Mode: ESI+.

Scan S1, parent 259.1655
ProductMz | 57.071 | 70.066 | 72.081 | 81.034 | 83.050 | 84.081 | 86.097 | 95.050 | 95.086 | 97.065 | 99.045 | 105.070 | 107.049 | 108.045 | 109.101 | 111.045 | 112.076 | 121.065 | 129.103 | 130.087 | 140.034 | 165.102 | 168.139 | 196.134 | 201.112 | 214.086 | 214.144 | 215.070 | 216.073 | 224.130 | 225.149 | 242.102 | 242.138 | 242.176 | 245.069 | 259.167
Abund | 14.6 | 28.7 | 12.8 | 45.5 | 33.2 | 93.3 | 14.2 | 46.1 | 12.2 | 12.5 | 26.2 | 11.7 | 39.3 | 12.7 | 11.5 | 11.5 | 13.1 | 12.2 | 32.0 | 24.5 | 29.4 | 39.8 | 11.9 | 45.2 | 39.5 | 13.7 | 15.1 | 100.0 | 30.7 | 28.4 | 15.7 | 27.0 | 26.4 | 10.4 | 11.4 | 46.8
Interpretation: Tentative composition C12H23N2O4+. Retention time: 7.0 min.
Peak formulas, by exact mass: 259.167 precursor; 224.130 C12H18NO3+ (H2O + NH3 lost); 214.144 C11H20NO3+ (CH3NO lost); 196.134 C11H18NO2+ (CH5NO2 lost); 168.139 C10H18NO+ (C2H5NO3 lost); 165.102 C9H13N2O+ (C3H10O3 lost); 140.034 C6H6NO3+ (C6H17NO lost); 130.087 C6H12NO2+ (C6H11NO2 lost); 129.103 C6H13N2O+ (C6H10O3 lost); 121.065 C8H9O+ (C4H14N2O3 lost); 112.076 C6H10NO+ (C6H13NO3 lost); 111.045 C6H7O2+ (C6H16N2O2 lost); 109.101 C8H13+ (C4H10N2O4 lost); 108.045 C6H6NO+ (C6H17NO3 lost); 107.049 C7H7O+ (C5H16N2O3 lost); 105.070 C8H9+ (C4H14N2O4 lost); 99.045 C5H7O2+ (C7H16N2O2 lost); 97.065 C6H9O+ (C6H14N2O3 lost); 95.086 C7H11+ (C5H12N2O4 lost); 95.050 C6H7O+ (C6H16N2O3 lost); 86.097 C5H12N+ (C7H11NO4 lost); 84.081 C5H10N+ (C7H13NO4 lost); 83.050 C5H7O+ (C7H16N2O3 lost); 81.034 C5H5O+ (C7H18N2O3 lost); 72.081 C4H10N+ (C8H13NO4 lost); 70.066 C4H8N+ (C8H15NO4 lost); 57.071 C4H9+

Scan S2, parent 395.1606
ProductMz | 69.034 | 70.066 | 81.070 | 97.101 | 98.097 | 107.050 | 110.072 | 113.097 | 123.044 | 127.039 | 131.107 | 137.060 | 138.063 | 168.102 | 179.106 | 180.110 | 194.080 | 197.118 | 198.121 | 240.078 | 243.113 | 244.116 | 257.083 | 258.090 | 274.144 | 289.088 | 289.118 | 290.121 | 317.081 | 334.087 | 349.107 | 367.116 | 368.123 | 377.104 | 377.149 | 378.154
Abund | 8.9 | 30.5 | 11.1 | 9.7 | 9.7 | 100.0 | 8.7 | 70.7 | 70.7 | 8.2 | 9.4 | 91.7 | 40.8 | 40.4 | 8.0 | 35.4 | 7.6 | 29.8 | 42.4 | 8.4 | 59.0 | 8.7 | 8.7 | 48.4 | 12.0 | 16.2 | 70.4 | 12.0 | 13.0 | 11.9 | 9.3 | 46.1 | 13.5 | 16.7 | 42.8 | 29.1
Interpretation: Tentative composition C22H23N2O5+. Retention time: 7.3 min.
Peak formulas, by exact mass: 317.081 C20H13O4+ (C2H10N2O lost); 258.090 C15H14O4+•; 257.083 C15H13O4+ (C7H10N2O lost); 243.113 C14H15N2O2+ (C8H8O3 lost); 197.118 C11H17O3+ (C11H6N2O2 lost); 168.102 C9H14NO2+; 137.060 C8H9O2+; 131.107 C7H15O2+; 127.039 C6H7O3+; 123.044 C7H7O2+; 113.097 C7H13O+; 107.050 C7H7O+; 98.097 C6H12N+; 97.101 C7H13+; 81.070 C6H9+; 70.066 C4H8N+; 69.034 C4H5O+

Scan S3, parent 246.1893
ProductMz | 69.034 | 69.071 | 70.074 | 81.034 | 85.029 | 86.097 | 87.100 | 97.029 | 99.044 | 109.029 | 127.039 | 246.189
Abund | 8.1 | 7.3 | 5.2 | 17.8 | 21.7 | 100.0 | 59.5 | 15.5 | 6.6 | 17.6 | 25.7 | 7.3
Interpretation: By mass alone: 86.097 C5H12N+, 69.071 C5H9+. Retention time: 7.1 min.

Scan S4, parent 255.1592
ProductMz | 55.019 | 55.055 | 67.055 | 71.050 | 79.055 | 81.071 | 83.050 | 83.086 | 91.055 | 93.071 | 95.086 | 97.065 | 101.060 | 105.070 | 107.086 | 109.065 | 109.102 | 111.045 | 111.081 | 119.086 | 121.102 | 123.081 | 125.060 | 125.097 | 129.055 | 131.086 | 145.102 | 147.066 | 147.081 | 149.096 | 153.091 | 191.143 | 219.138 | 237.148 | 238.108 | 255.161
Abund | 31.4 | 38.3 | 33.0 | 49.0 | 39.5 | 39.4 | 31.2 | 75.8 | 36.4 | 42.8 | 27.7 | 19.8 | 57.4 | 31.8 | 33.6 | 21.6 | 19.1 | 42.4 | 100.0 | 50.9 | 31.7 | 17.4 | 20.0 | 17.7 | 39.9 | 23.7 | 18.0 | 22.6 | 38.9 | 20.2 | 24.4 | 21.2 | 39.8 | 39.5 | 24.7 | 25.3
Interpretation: Mass differences fit 2 H2O to 219.138, CH2O2 + H2O to 191.143, C6H10O4 to 109.102. By mass alone: 149.096 C10H13O+, 147.066 C6H11O4+, 129.055 C6H9O3+, 125.097 C8H13O+, 125.060 C7H9O2+, 123.081 C8H11O+, 121.102 C9H13+, 119.086 C9H11+, 111.081 C7H11O+, 111.045 C6H7O2+, 109.102 C8H13+, 109.065 C7H9O+, 107.086 C8H11+, 105.070 C8H9+, 101.060 C5H9O2+, 97.065 C6H9O+, 95.086 C7H11+, 93.071 C7H9+, 91.055 C7H7+, 83.086 C6H11+, 83.050 C5H7O+, 81.071 C6H9+, 79.055 C6H7+. Retention time: 7.1 min.

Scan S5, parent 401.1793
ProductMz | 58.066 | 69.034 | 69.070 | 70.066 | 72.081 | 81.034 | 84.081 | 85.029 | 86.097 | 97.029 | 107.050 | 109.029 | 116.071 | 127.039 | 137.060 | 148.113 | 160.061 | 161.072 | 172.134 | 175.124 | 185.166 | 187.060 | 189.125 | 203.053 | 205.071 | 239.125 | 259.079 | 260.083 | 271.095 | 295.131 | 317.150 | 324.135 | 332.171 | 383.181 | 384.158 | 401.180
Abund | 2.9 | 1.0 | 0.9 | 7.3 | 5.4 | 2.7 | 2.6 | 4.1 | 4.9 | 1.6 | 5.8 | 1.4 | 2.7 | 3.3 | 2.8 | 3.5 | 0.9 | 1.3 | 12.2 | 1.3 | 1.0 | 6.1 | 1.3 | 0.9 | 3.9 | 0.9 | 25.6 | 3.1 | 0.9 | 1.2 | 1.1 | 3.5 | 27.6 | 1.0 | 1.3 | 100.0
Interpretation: By mass alone: 172.134 C9H18NO2+, 148.113 C10H14N+, 127.039 C6H7O3+, 116.071 C5H10NO2+, 109.029 C6H5O2+, 107.050 C7H7O+, 97.029 C5H5O2+, 86.097 C5H12N+, 85.029 C4H5O2+, 84.081 C5H10N+, 81.034 C5H5O+, 72.081 C4H10N+, 70.066 C4H8N+. Retention time: 7.0 min.

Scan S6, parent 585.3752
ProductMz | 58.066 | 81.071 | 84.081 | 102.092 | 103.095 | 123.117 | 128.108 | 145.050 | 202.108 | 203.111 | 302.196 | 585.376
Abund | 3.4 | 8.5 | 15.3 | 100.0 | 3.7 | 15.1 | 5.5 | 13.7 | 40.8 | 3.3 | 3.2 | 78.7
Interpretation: Tentative composition C30H53N2O9+. Retention time: 7.2 min.
Chance of each structure for C30H52N2O9 [M+H]+: CC1(C)CC(OC(=O)CCC(=O)OC2CC(C)(C)N(CCOC(=O)CCC(=O)O)C(C)(C)C2)CC(C)(C)N1CCO (in silico) (10%); something else (90%)
Peak formulas, by exact mass: 585.376 precursor; 202.108 C9H16NO4+; 145.050 C6H9O4+; 128.108 C7H14NO+; 123.117 C9H15+; 102.092 C5H12NO+; 84.081 C5H10N+; 81.071 C6H9+

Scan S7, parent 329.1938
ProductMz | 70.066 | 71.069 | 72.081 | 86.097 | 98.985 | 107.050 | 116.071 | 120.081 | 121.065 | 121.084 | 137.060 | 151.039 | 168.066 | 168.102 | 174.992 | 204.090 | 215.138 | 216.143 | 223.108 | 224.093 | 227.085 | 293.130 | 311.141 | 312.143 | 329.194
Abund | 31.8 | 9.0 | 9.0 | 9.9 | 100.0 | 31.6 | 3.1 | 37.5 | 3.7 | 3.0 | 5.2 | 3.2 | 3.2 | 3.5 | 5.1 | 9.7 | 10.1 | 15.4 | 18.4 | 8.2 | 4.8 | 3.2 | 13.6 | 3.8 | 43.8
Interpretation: By mass alone: 120.081 C8H10N+, 107.050 C7H7O+, 86.097 C5H12N+, 72.081 C4H10N+, 70.066 C4H8N+. Retention time: 7.0 min.

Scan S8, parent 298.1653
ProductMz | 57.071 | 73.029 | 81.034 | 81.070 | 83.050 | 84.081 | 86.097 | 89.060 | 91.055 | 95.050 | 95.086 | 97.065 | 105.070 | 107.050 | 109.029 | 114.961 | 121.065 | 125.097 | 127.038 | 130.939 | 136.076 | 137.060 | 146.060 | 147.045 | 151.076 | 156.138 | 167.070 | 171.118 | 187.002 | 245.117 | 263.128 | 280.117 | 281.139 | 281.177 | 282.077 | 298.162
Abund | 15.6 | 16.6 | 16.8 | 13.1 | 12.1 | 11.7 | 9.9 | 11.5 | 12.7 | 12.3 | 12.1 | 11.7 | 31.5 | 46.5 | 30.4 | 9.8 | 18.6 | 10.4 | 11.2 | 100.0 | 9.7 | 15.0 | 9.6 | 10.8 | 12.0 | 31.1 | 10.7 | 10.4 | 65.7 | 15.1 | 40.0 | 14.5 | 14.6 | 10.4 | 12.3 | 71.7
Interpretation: Mass differences fit NH3 to 281.139, H2O + NH3 to 263.128, C8H13NO5 to 95.086. By mass alone: 136.076 C8H10NO+, 125.097 C8H13O+, 121.065 C8H9O+, 109.029 C6H5O2+, 107.050 C7H7O+, 105.070 C8H9+, 97.065 C6H9O+, 95.086 C7H11+, 95.050 C6H7O+, 91.055 C7H7+, 89.060 C4H9O2+, 86.097 C5H12N+, 84.081 C5H10N+, 83.050 C5H7O+, 81.070 C6H9+, 81.034 C5H5O+, 73.029 C3H5O2+. Retention time: 7.2 min.

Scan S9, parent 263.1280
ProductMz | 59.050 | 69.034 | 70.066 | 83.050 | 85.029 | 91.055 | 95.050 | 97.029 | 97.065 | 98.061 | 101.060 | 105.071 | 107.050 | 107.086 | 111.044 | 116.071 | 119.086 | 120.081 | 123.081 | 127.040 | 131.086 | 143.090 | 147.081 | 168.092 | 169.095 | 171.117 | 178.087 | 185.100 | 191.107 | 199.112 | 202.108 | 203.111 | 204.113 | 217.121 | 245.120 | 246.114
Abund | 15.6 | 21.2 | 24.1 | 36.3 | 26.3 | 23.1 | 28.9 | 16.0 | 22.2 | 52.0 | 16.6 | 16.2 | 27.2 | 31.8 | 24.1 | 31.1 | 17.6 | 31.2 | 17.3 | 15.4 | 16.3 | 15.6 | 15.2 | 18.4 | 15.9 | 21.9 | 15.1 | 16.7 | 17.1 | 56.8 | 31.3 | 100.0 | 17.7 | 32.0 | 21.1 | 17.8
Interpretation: Mass differences fit CH2O2 + H2O to 199.112, C5H8O4 to 131.086. By mass alone: 171.117 C13H15+, 147.081 C10H11O+, 131.086 C10H11+, 127.040 C6H7O3+, 123.081 C8H11O+, 120.081 C8H10N+, 119.086 C9H11+, 116.071 C5H10NO2+, 111.044 C6H7O2+, 107.086 C8H11+, 107.050 C7H7O+, 105.071 C8H9+, 101.060 C5H9O2+, 98.061 C5H8NO+, 97.065 C6H9O+, 97.029 C5H5O2+, 95.050 C6H7O+, 91.055 C7H7+, 85.029 C4H5O2+, 83.050 C5H7O+, 59.050 C3H7O+. Retention time: 7.2 min.

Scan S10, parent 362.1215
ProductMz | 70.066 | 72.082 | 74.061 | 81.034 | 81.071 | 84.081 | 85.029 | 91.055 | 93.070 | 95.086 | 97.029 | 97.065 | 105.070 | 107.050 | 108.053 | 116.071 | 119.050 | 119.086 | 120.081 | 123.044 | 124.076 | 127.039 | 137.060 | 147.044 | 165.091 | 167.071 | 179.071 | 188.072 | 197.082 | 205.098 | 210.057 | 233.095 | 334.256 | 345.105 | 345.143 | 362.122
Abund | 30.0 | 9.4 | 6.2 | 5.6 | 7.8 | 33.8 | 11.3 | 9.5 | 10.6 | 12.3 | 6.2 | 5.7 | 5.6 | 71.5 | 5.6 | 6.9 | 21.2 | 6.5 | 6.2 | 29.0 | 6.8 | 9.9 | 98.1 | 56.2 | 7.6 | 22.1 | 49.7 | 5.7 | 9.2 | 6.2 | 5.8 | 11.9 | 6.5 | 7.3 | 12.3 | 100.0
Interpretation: Tentative composition C16H21NNaO7+. This ion alone may not settle the call. Retention time: 7.0 min.
Peak formulas, by exact mass: 362.122 precursor; 210.057 C13H8NO2+ (C3H13NaO5 lost); 197.082 C10H13O4+ (C6H8NNaO3 lost); 188.072 C11H10NO2+ (C5H11NaO5 lost); 179.071 C10H11O3+ (C6H10NNaO4 lost); 167.071 C9H11O3+ (C7H10NNaO4 lost); 165.091 C10H13O2+ (C6H8NNaO5 lost); 147.044 C9H7O2+; 137.060 C8H9O2+; 127.039 C6H7O3+; 124.076 C7H10NO+; 123.044 C7H7O2+; 120.081 C8H10N+; 119.086 C9H11+; 119.050 C8H7O+; 116.071 C5H10NO2+; 107.050 C7H7O+; 105.070 C8H9+; 97.065 C6H9O+; 97.029 C5H5O2+; 95.086 C7H11+; 93.070 C7H9+; 91.055 C7H7+; 85.029 C4H5O2+; 84.081 C5H10N+; 81.071 C6H9+; 81.034 C5H5O+; 74.061 C3H8NO+; 72.082 C4H10N+; 70.066 C4H8N+

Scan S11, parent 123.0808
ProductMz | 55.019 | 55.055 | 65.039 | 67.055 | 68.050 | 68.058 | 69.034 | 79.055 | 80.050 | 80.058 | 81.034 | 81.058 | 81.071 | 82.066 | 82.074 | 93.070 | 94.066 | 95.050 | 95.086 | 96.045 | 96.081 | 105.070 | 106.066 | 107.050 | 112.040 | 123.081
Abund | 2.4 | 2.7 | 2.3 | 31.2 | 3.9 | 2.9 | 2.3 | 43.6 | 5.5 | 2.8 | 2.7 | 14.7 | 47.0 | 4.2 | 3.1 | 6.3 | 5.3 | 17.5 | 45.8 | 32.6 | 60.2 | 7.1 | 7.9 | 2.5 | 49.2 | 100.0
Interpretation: Composition C8H11O+; not identified further. Retention time: 7.1 min.
Peak formulas, by exact mass: 123.081 precursor; 107.050 C7H7O+ (CH4 lost); 105.070 C8H9+ (H2O lost); 95.086 C7H11+ (CO lost); 95.050 C6H7O+ (C2H4 lost); 93.070 C7H9+ (CH2O lost); 81.071 C6H9+ (C2H2O lost); 81.034 C5H5O+ (C3H6 lost); 79.055 C6H7+ (C2H4O lost); 67.055 C5H7+ (C3H4O lost); 55.055 C4H7+ (C4H4O lost); 55.019 C3H3O+ (C5H8 lost)

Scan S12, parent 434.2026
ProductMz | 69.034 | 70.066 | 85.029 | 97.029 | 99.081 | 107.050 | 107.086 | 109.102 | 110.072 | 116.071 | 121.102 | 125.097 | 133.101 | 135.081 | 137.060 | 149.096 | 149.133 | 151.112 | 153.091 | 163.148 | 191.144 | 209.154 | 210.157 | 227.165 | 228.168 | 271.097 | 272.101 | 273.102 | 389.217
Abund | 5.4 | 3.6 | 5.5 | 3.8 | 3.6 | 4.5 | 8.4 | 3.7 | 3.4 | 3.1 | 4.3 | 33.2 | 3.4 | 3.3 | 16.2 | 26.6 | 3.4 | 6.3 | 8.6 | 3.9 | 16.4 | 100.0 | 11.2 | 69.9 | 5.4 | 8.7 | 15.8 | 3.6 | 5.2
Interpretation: C19H32NO10+; most likely C19H28O10 as [M+NH4]+. No structure assigned. This scan alone may not settle the call. Retention time: 7.3 min.
Peak formulas, by exact mass: 271.097 C16H15O4+ (C3H17NO6 lost); 227.165 C13H23O3+; 209.154 C13H21O2+; 191.144 C13H19O+; 153.091 C9H13O2+; 151.112 C10H15O+; 149.096 C10H13O+; 137.060 C8H9O2+; 125.097 C8H13O+; 121.102 C9H13+; 107.086 C8H11+; 107.050 C7H7O+; 85.029 C4H5O2+; 69.034 C4H5O+

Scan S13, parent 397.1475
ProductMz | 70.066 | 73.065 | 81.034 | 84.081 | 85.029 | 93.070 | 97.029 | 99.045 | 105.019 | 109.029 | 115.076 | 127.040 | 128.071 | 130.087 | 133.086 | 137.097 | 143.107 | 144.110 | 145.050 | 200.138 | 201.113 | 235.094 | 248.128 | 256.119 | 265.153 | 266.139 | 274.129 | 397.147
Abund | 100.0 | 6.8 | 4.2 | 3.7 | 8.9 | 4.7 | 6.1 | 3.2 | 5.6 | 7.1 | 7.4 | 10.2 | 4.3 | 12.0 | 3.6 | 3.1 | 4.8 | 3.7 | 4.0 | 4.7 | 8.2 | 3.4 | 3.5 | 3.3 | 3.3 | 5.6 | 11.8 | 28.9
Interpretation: By mass alone: 130.087 C6H12NO2+, 127.040 C6H7O3+, 115.076 C6H11O2+, 109.029 C6H5O2+, 105.019 C3H5O4+, 97.029 C5H5O2+, 85.029 C4H5O2+, 73.065 C4H9O+. Retention time: 7.1 min.

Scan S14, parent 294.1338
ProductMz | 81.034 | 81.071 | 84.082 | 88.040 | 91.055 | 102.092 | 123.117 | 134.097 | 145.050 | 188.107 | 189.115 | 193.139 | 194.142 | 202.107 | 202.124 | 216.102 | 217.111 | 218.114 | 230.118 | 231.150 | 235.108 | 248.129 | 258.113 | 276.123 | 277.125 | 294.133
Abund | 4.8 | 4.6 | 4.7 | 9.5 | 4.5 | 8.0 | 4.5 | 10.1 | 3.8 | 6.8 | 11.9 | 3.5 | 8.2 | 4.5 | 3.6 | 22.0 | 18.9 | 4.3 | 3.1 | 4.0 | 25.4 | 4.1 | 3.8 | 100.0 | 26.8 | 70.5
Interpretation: C15H20NO5+; most likely C15H19NO5 as [M+H]+. No structure assigned. Retention time: 7.1 min.

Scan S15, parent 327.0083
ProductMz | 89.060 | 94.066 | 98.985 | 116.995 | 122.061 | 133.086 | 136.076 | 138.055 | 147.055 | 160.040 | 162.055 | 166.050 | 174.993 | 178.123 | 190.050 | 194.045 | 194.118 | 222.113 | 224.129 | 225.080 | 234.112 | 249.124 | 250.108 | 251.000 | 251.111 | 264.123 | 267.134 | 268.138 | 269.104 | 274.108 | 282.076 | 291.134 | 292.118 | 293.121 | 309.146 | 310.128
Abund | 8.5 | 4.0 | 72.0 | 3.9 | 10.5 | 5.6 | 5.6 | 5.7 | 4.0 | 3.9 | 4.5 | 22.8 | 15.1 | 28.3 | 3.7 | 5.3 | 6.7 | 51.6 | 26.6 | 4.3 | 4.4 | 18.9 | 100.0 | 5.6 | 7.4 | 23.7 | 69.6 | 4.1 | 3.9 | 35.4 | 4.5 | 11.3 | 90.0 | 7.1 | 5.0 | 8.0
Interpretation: C9H19Cl3O4P+; most likely C9H18Cl3O4P as [M+H]+. No structure assigned. Some main peaks are unassigned, so the spectrum may be mixed. Retention time: 7.1 min.

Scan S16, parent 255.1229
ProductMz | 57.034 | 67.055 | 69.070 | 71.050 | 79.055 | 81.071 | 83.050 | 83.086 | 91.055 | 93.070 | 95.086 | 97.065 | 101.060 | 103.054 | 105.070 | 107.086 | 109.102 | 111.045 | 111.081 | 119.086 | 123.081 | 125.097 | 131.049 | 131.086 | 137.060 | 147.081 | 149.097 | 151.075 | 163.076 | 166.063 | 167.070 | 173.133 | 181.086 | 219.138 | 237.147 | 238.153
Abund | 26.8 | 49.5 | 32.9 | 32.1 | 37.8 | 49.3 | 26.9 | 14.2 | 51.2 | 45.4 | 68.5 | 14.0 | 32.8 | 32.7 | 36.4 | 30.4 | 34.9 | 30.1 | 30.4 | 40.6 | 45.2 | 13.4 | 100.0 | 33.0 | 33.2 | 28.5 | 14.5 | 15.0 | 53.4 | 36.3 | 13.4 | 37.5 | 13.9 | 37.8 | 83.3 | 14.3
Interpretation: Mass differences fit C5H8O4 to 123.081, C6H10O5 to 93.070. By mass alone: 149.097 C10H13O+, 147.081 C10H11O+, 131.086 C10H11+, 125.097 C8H13O+, 123.081 C8H11O+, 119.086 C9H11+, 111.081 C7H11O+, 111.045 C6H7O2+, 109.102 C8H13+, 107.086 C8H11+, 105.070 C8H9+, 103.054 C8H7+, 101.060 C5H9O2+, 97.065 C6H9O+, 95.086 C7H11+, 93.070 C7H9+, 91.055 C7H7+, 83.086 C6H11+, 83.050 C5H7O+, 81.071 C6H9+, 79.055 C6H7+, 71.050 C4H7O+, 69.070 C5H9+. Retention time: 7.3 min.

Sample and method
Organism or sample type: Cyrtopodium glutiniferum
Mass spectrometer: Q Exactive Plus
Preparation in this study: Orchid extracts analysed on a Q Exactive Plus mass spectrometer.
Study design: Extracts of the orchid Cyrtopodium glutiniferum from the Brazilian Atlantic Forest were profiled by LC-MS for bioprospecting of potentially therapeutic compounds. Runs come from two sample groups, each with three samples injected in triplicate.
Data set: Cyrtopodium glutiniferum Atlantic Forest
